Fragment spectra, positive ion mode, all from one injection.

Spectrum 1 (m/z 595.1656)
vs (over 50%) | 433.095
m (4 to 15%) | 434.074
Ion formula probably C27H31O15+. This scan alone may not settle the call. RT = 25.2 min Collision energy 35.

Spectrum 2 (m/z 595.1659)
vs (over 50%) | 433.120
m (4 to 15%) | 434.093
Ion formula probably C27H31O15+. RT = 25.2 min Collision energy 35.

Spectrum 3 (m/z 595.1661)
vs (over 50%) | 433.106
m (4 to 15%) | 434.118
Ion formula probably C27H31O15+. This scan alone may not settle the call. Some main peaks are unassigned, so the spectrum may be mixed. RT = 25.2 min Collision energy 35.

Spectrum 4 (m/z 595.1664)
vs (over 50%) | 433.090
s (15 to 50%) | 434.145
Ion formula probably C27H31O15+. This scan alone may not settle the call. RT = 25.2 min Collision energy 35.
Peak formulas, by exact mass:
  433.090 C24H17O8+

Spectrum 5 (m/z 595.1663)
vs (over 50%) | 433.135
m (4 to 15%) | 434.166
Ion formula probably C27H31O15+. This scan alone may not settle the call. RT = 25.3 min Collision energy 35.
Peak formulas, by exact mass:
  433.135 C18H25O12+

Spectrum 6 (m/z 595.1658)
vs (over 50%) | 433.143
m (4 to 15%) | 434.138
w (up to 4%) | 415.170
Ion formula probably C27H31O15+. This scan alone may not settle the call. Some main peaks are unassigned, so the spectrum may be mixed. RT = 25.3 min Collision energy 35.

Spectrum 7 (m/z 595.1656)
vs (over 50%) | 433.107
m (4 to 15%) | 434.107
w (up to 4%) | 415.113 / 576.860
Ion formula probably C27H31O15+. This scan alone may not settle the call. Some main peaks are unassigned, so the spectrum may be mixed. RT = 25.3 min Collision energy 35.

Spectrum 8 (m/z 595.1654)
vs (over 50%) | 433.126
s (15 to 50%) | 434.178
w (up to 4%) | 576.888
Ion formula probably C27H31O15+. This scan alone may not settle the call. RT = 25.3 min Collision energy 35.
Peak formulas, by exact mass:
  433.126 C25H21O7+

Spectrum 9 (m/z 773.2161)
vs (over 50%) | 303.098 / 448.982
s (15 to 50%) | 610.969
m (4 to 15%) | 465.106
Ion formula probably C33H41O21+. This scan alone may not settle the call. Some main peaks are unassigned, so the spectrum may be mixed. RT = 27.8 min Collision energy 35.

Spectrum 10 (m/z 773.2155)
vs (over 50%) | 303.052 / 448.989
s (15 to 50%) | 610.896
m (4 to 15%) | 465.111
C33H41O21+; most likely C33H40O21 as [M+H]+. No structure assigned. Some main peaks are unassigned, so the spectrum may be mixed. RT = 27.8 min Collision energy 35.

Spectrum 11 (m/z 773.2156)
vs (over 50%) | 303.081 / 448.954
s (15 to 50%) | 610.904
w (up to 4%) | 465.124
Ion formula probably C33H41O21+. This scan alone may not settle the call. Some main peaks are unassigned, so the spectrum may be mixed. RT = 27.8 min Collision energy 35.

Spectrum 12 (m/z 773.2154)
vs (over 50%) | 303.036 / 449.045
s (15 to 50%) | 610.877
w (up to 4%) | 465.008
Ion formula probably C33H41O21+. This scan alone may not settle the call. RT = 27.9 min Collision energy 35.

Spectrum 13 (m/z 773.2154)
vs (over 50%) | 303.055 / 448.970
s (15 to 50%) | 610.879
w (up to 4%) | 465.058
Ion formula probably C33H41O21+. This scan alone may not settle the call. RT = 27.9 min Collision energy 35.
Candidates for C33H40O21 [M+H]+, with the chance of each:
  17% quercetin-3-O-glc-1-3-rham-1-6-glucoside, CC1OC(OCC2OC(Oc3c(-c4ccc(O)c(O)c4)oc4cc(O)cc(O)c4c3=O)C(O)C(O)C2O)C(O)C(OC2OC(CO)C(O)C(O)C2O)C1O
  6% Peruvianoside III, CC1OC(OCC2OC(Oc3c(-c4ccc(O)c(O)c4)oc4cc(O)cc(O)c4c3=O)C(OC3OC(CO)C(O)C(O)C3O)C(O)C2O)C(O)C(O)C1O
  4% CC1OC(OCC2OC(Oc3c(-c4ccc(O)c(O)c4)oc4cc(O)cc(O)c4c3=O)C(O)C(O)C2OC2OC(CO)C(O)C(O)C2O)C(O)C(O)C1O
  3% Quercetin 3-(2G-rhamnosylgentiobioside), CC1OC(OC2C(Oc3c(-c4ccc(O)c(O)c4)oc4cc(O)cc(O)c4c3=O)OC(COC3OC(CO)C(O)C(O)C3O)C(O)C2O)C(O)C(O)C1O
  3% quercetin 3-rutinoside-7-galactoside, CC1OC(OCC2OC(Oc3c(-c4ccc(O)c(O)c4)oc4cc(OC5OC(CO)C(O)C(O)C5O)cc(O)c4c3=O)C(O)C(O)C2O)C(O)C(O)C1O
  67% other
Peak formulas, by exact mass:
  303.055 C8H15O12+
  448.970 C10H9O20+

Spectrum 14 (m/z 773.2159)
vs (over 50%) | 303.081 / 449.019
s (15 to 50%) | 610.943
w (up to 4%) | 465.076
Ion formula probably C33H41O21+. This scan alone may not settle the call. RT = 27.9 min Collision energy 35.
Candidates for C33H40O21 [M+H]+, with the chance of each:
  17% quercetin-3-O-glc-1-3-rham-1-6-glucoside, CC1OC(OCC2OC(Oc3c(-c4ccc(O)c(O)c4)oc4cc(O)cc(O)c4c3=O)C(O)C(O)C2O)C(O)C(OC2OC(CO)C(O)C(O)C2O)C1O
  6% Peruvianoside III, CC1OC(OCC2OC(Oc3c(-c4ccc(O)c(O)c4)oc4cc(O)cc(O)c4c3=O)C(OC3OC(CO)C(O)C(O)C3O)C(O)C2O)C(O)C(O)C1O
  4% CC1OC(OCC2OC(Oc3c(-c4ccc(O)c(O)c4)oc4cc(O)cc(O)c4c3=O)C(O)C(O)C2OC2OC(CO)C(O)C(O)C2O)C(O)C(O)C1O
  3% Quercetin 3-(2G-rhamnosylgentiobioside), CC1OC(OC2C(Oc3c(-c4ccc(O)c(O)c4)oc4cc(O)cc(O)c4c3=O)OC(COC3OC(CO)C(O)C(O)C3O)C(O)C2O)C(O)C(O)C1O
  3% quercetin 3-rutinoside-7-galactoside, CC1OC(OCC2OC(Oc3c(-c4ccc(O)c(O)c4)oc4cc(OC5OC(CO)C(O)C(O)C5O)cc(O)c4c3=O)C(O)C(O)C2O)C(O)C(O)C1O
  67% other
Peak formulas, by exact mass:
  449.019 C15H13O16+

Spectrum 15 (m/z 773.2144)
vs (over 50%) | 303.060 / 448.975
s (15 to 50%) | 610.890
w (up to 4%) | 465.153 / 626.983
Ion formula probably C33H41O21+. This scan alone may not settle the call. Some main peaks are unassigned, so the spectrum may be mixed. RT = 27.9 min Collision energy 35.

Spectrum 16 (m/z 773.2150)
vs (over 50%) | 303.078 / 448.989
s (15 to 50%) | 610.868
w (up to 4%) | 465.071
Ion formula probably C33H41O21+. This scan alone may not settle the call. Some main peaks are unassigned, so the spectrum may be mixed. RT = 27.9 min Collision energy 35.

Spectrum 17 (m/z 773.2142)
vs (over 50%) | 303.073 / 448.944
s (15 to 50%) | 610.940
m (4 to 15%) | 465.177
Ion formula probably C33H41O21+. This scan alone may not settle the call. RT = 27.9 min Collision energy 35.
Candidates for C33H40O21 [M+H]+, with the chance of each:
  17% quercetin-3-O-glc-1-3-rham-1-6-glucoside, CC1OC(OCC2OC(Oc3c(-c4ccc(O)c(O)c4)oc4cc(O)cc(O)c4c3=O)C(O)C(O)C2O)C(O)C(OC2OC(CO)C(O)C(O)C2O)C1O
  6% Peruvianoside III, CC1OC(OCC2OC(Oc3c(-c4ccc(O)c(O)c4)oc4cc(O)cc(O)c4c3=O)C(OC3OC(CO)C(O)C(O)C3O)C(O)C2O)C(O)C(O)C1O
  4% CC1OC(OCC2OC(Oc3c(-c4ccc(O)c(O)c4)oc4cc(O)cc(O)c4c3=O)C(O)C(O)C2OC2OC(CO)C(O)C(O)C2O)C(O)C(O)C1O
  3% Quercetin 3-(2G-rhamnosylgentiobioside), CC1OC(OC2C(Oc3c(-c4ccc(O)c(O)c4)oc4cc(O)cc(O)c4c3=O)OC(COC3OC(CO)C(O)C(O)C3O)C(O)C2O)C(O)C(O)C1O
  3% quercetin 3-rutinoside-7-galactoside, CC1OC(OCC2OC(Oc3c(-c4ccc(O)c(O)c4)oc4cc(OC5OC(CO)C(O)C(O)C5O)cc(O)c4c3=O)C(O)C(O)C2O)C(O)C(O)C1O
  67% other
Peak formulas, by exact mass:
  303.073 C12H15O9+

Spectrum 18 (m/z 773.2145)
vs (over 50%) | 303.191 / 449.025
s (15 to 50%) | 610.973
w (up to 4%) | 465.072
Ion formula probably C33H41O21+. This scan alone may not settle the call. RT = 27.9 min Collision energy 35.
Candidates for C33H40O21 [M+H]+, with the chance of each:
  17% quercetin-3-O-glc-1-3-rham-1-6-glucoside, CC1OC(OCC2OC(Oc3c(-c4ccc(O)c(O)c4)oc4cc(O)cc(O)c4c3=O)C(O)C(O)C2O)C(O)C(OC2OC(CO)C(O)C(O)C2O)C1O
  6% Peruvianoside III, CC1OC(OCC2OC(Oc3c(-c4ccc(O)c(O)c4)oc4cc(O)cc(O)c4c3=O)C(OC3OC(CO)C(O)C(O)C3O)C(O)C2O)C(O)C(O)C1O
  4% CC1OC(OCC2OC(Oc3c(-c4ccc(O)c(O)c4)oc4cc(O)cc(O)c4c3=O)C(O)C(O)C2OC2OC(CO)C(O)C(O)C2O)C(O)C(O)C1O
  3% Quercetin 3-(2G-rhamnosylgentiobioside), CC1OC(OC2C(Oc3c(-c4ccc(O)c(O)c4)oc4cc(O)cc(O)c4c3=O)OC(COC3OC(CO)C(O)C(O)C3O)C(O)C2O)C(O)C(O)C1O
  3% quercetin 3-rutinoside-7-galactoside, CC1OC(OCC2OC(Oc3c(-c4ccc(O)c(O)c4)oc4cc(OC5OC(CO)C(O)C(O)C5O)cc(O)c4c3=O)C(O)C(O)C2O)C(O)C(O)C1O
  67% other
Peak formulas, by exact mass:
  449.025 C8H17O21+

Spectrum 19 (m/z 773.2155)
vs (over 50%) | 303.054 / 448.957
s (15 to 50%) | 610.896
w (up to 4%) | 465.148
Ion formula probably C33H41O21+. This scan alone may not settle the call. Some main peaks are unassigned, so the spectrum may be mixed. RT = 27.9 min Collision energy 35.

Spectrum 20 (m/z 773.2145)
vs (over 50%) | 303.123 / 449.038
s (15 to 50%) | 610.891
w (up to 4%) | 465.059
Ion formula probably C33H41O21+. This scan alone may not settle the call. RT = 28.0 min Collision energy 35.
Peak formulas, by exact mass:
  303.123 C17H19O5+

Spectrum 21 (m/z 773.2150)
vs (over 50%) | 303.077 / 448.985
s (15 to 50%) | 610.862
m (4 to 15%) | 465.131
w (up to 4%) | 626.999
Ion formula probably C33H41O21+. This scan alone may not settle the call. RT = 28.0 min Collision energy 35.
Peak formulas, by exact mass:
  448.985 C14H9O17+

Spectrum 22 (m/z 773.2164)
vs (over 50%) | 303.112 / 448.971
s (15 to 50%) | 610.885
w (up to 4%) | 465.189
Ion formula probably C33H41O21+. This scan alone may not settle the call. Some main peaks are unassigned, so the spectrum may be mixed. RT = 28.0 min Collision energy 35.

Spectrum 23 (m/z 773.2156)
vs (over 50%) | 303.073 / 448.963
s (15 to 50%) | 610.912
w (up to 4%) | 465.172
Ion formula probably C33H41O21+. This scan alone may not settle the call. Some main peaks are unassigned, so the spectrum may be mixed. RT = 28.0 min Collision energy 35.

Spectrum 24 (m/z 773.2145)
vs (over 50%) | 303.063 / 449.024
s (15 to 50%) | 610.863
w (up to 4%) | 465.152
Ion formula probably C33H41O21+. This scan alone may not settle the call. RT = 28.0 min Collision energy 35.
Peak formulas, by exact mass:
  303.063 C19H11O4+

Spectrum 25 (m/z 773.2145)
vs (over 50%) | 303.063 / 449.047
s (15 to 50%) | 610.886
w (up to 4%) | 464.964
Ion formula probably C33H41O21+. This scan alone may not settle the call. Some main peaks are unassigned, so the spectrum may be mixed. RT = 28.0 min Collision energy 35.

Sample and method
Listed for the study as a whole: Lotus japonicus, blank sample
Acquired on: LTQ-FT (Thermo Fisher Scientific)
Sample: tissue: flower; ecotype: MG-20; organism: Lotus japonicus
Dataset: Lotus japonicus flower metabolite analysis
